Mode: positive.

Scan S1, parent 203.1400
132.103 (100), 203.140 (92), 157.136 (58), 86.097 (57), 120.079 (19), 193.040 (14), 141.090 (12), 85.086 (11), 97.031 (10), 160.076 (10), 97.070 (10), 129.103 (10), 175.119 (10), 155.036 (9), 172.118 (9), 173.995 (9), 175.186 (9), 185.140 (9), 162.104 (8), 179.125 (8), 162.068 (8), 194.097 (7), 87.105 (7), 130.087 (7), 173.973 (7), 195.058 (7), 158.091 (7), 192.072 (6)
Ion formula C9H19N2O3+; adduct and structure open. This scan alone may not settle the call. Retention time: 48 s.

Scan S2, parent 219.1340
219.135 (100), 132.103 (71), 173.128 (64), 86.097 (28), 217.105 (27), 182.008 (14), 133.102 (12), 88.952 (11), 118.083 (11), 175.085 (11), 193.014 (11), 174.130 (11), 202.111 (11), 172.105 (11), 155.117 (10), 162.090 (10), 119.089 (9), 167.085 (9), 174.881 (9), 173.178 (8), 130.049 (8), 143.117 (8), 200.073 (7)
Ion C9H19N2O4+, likely [M+H]+ of C9H18N2O4; structure open. Retention time: 49 s.

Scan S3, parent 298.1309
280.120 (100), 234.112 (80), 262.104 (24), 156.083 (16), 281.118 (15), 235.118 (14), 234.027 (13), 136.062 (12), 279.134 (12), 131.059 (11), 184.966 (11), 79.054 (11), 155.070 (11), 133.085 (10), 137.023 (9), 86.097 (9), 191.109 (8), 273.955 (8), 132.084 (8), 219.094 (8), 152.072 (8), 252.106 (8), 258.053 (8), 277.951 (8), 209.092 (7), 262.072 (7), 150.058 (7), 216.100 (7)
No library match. No confident formula. Precursor loses H2O to 280.120. Small ions: 136.062 C5H6N5+, 86.097 C5H12N+, 79.054 C6H7+. Retention time: 49 s.

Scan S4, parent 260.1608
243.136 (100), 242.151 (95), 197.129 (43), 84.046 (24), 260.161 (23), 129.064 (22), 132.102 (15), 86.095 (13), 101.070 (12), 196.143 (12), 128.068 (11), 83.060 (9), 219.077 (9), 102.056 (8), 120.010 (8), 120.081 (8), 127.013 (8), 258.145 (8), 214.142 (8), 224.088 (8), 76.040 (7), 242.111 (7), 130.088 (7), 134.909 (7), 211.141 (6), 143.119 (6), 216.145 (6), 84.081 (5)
Ion formula C11H22N3O4+; adduct and structure open. This scan alone may not settle the call. Retention time: 50 s.

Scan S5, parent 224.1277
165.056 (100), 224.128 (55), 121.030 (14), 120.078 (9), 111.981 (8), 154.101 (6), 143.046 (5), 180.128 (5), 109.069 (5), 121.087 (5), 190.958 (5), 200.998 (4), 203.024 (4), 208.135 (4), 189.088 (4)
Ion formula probably C12H18NO3+. This scan alone may not settle the call. Retention time: 68 s.

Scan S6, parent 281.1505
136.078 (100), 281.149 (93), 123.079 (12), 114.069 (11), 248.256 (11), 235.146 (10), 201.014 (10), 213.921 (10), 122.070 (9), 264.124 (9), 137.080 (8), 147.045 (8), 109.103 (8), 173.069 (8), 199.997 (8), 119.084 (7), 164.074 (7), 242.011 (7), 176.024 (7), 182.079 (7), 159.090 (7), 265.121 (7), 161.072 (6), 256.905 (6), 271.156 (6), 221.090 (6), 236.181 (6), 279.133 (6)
Ion C14H21N2O4+, likely [M+H]+ of C14H20N2O4; structure open. Retention time: 68 s.

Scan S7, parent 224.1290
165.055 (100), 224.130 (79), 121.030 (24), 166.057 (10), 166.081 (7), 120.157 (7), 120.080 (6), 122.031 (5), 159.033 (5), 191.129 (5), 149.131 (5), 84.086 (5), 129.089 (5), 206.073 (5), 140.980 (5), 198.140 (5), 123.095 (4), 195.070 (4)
Ion formula probably C12H18NO3+. This scan alone may not settle the call. Retention time: 69 s.
Annotated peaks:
  224.130 = precursor
  165.055 = C9H9O3+

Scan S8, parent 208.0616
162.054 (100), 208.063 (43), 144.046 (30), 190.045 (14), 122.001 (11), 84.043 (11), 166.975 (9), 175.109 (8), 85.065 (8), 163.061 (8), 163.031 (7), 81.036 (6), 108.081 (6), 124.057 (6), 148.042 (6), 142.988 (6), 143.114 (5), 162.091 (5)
Ion C10H10NO4+, likely [M+H]+ of C10H9NO4; structure open. This scan alone may not settle the call. Retention time: 69 s.
Annotated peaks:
  208.063 = precursor
  162.054 = C9H8NO2+
  108.081 = C7H10N+

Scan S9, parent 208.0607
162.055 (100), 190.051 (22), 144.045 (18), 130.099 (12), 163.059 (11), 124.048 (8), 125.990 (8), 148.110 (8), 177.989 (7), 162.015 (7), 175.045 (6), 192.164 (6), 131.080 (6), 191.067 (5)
Ion C10H10NO4+, likely [M+H]+ of C10H9NO4; structure open. This scan alone may not settle the call. Retention time: 70 s.
Annotated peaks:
  190.051 = C10H8NO3+
  162.055 = C9H8NO2+
  144.045 = C9H6NO+

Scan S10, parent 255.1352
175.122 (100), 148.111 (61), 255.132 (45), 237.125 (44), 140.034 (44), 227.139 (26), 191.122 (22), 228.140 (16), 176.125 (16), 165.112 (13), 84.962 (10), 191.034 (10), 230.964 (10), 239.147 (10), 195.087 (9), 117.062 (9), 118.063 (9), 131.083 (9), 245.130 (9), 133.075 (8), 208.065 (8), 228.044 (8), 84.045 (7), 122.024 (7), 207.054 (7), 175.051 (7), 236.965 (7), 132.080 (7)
Ion formula C12H19N2O4+; adduct and structure open. This scan alone may not settle the call. Retention time: 72 s.

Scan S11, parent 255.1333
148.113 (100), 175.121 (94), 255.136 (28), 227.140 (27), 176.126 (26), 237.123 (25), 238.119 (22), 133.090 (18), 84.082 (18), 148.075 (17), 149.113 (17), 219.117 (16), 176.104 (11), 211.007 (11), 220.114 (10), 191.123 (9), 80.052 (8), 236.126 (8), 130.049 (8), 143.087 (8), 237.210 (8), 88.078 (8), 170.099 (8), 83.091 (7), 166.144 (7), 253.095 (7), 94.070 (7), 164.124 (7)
Likely pyrraline, NC(CCCCn1c(C=O)ccc1CO)C(=O)O or a close isomer (C12H18N2O4, [M+H]+). Likely class: Carboxylic acids and derivatives. Retention time: 73 s.
Annotated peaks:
  255.136 = precursor
  237.123 = C12H17N2O3+
  227.140 = C11H19N2O3+
  148.113 = C10H14N+
  148.075 = C9H10NO+
  133.090 = C9H11N+•
Ranked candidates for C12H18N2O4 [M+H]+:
  pyrraline, NC(CCCCn1c(C=O)ccc1CO)C(=O)O (43%)
  not listed (57%)

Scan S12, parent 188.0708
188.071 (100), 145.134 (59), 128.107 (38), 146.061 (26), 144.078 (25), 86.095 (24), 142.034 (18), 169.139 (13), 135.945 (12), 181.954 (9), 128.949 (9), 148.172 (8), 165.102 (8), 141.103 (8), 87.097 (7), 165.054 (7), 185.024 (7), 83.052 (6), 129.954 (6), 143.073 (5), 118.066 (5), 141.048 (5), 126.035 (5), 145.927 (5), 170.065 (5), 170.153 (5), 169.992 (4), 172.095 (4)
Ion formula probably C11H10NO2+. Retention time: 84 s.

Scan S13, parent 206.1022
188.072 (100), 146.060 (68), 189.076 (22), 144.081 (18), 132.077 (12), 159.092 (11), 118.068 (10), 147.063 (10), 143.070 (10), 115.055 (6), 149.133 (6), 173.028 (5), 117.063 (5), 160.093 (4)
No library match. No confident formula. Retention time: 87 s.

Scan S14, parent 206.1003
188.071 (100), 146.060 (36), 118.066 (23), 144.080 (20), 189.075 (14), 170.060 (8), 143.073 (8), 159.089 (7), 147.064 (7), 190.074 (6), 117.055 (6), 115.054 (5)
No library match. No confident formula. Small ions: 118.066 C8H8N+, 115.054 C9H7+. Retention time: 90 s.

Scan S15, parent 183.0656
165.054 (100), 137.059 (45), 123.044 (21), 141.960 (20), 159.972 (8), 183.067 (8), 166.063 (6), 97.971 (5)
Ion formula C9H11O4+; adduct and structure open. This scan alone may not settle the call. Retention time: 105 s.

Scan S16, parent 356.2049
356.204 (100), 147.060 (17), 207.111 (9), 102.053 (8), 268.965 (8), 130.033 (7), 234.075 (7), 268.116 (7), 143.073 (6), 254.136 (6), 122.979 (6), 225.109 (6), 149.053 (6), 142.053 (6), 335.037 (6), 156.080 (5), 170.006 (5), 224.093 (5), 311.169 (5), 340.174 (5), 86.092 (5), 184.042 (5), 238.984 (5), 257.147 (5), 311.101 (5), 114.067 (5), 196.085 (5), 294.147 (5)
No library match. No confident formula. Retention time: 105 s.

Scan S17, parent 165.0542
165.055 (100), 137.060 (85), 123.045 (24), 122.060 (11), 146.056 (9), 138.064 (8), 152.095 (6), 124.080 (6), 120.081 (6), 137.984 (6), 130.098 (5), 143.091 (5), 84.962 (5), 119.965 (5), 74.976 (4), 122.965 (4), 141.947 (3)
Ion formula probably C9H9O3+. This scan alone may not settle the call. Retention time: 107 s.
Annotated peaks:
  165.055 = precursor
  137.060 = C8H9O2+
  123.045 = C7H7O2+

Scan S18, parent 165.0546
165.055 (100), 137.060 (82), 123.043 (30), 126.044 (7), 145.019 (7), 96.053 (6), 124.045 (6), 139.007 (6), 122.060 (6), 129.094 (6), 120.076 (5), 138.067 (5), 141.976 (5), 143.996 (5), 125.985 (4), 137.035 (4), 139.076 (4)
Ion formula probably C9H9O3+. This scan alone may not settle the call. Retention time: 108 s.
Annotated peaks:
  165.055 = precursor
  137.060 = C8H9O2+

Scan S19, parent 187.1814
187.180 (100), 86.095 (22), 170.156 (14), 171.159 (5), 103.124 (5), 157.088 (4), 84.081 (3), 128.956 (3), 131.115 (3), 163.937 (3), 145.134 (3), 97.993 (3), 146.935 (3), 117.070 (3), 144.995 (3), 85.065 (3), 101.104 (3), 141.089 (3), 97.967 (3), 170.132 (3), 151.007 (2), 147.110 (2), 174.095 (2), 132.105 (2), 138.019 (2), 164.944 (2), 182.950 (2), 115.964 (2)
Ion C10H23N2O+, likely [M+H]+ of C10H22N2O; structure open. Retention time: 108 s.

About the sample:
Organism: Homo sapiens
Instrument: maXis
Study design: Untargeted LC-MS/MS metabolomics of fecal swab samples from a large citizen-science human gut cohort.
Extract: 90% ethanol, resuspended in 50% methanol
Clinical group: unhealthy (not otherwise specified)
Material: feces
Data set: AmericanGut3K dataset
